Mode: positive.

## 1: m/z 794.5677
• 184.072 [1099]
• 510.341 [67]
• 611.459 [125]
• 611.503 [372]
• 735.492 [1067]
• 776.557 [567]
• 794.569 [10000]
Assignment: C45H81NO8P+; most likely C45H80NO8P as [M+H]+. No structure assigned. Confidence 0.72. Eluted at 5.1 min.
Assigned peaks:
- 794.569 precursor
- 776.557 C45H79NO7P+ loss of H2O
- 735.492 C42H72O8P+ loss of C3H9N
- 611.459 C32H68O8P+ loss of C13H13N
- 184.072 C5H15NO4P+

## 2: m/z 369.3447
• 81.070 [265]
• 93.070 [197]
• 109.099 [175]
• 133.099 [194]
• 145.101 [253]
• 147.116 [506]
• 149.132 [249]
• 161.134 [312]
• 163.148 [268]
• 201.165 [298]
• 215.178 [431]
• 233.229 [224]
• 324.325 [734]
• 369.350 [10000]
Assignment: Small ions: 163.148 C12H19+, 149.132 C11H17+, 147.116 C11H15+, 145.101 C11H13+, 93.070 C7H9+, 81.070 C6H9+. Formula candidates: C22H45N2O2+ (53% of fragment height). Eluted at 5.1 min.

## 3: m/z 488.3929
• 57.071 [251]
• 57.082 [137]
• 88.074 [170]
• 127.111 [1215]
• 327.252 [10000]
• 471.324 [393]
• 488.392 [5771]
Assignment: Best ion formula, uncertain: C27H54NO6+. Eluted at 5.2 min.
Assigned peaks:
- 488.392 precursor
- 327.252 C19H35O4+ loss of C8H19NO2
- 127.111 C8H15O+

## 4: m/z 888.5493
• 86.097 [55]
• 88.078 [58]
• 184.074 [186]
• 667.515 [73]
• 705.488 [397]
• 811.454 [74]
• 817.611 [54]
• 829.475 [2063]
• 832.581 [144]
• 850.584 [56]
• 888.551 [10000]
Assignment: Likely the lipid PC 40:6;O (C48H84NO9P, [M+K]+). This ion alone may not settle the call. Confidence 0.74. Eluted at 5.3 min.
Assigned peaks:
- 888.551 precursor
- 832.581 C48H83NO8P+ loss of HKO
- 829.475 C45H75KO9P+ loss of C3H9N
- 184.074 C12H10NO+

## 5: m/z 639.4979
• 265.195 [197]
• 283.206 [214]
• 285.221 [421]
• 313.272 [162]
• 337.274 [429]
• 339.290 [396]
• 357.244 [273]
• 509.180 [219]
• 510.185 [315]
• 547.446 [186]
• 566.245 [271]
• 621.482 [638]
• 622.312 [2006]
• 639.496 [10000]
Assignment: Best ion formula, uncertain: C41H67O5+. Eluted at 5.8 min.

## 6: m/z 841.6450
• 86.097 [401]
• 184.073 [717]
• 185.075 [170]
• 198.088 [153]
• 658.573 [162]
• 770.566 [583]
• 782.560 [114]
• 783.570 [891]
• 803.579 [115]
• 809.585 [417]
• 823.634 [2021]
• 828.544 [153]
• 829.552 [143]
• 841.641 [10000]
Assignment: Precursor loses H2O to 823.634. Small ions: 86.097 C5H12N+. Eluted at 6.2 min.

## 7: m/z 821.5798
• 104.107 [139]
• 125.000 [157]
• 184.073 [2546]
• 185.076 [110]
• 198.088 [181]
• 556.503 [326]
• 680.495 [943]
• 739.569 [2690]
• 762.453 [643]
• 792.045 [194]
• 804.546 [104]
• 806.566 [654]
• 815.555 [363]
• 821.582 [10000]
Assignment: C46H82N2O8P+; most likely C46H78NO8P as [M+NH4]+. No structure assigned. Likely class: Glycerophospholipids. Confidence 0.75. Eluted at 6.3 min.
Assigned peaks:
- 821.582 precursor
- 739.569 C42H80N2O6P+ loss of C4H2O2
- 198.088 C6H17NO4P+
- 184.073 C5H15NO4P+
- 125.000 C2H6O4P+
- 104.107 C5H14NO+

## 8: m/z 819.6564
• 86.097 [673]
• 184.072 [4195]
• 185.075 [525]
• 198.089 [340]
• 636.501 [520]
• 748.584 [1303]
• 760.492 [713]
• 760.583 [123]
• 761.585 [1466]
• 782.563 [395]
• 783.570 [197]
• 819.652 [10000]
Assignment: C45H92N2O8P+; most likely C45H88NO8P as [M+NH4]+. No structure assigned. Likely class: Glycerophospholipids. Confidence 0.87. Eluted at 6.8 min.
Assigned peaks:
- 819.652 precursor
- 748.584 C41H83NO8P+ loss of C4H9N
- 198.089 C6H17NO4P+
- 184.072 C5H15NO4P+
- 86.097 C5H12N+

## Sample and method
Species: Ovis aries
Treatment: gestational BPA
Dose: medium
Material: plasma
Title: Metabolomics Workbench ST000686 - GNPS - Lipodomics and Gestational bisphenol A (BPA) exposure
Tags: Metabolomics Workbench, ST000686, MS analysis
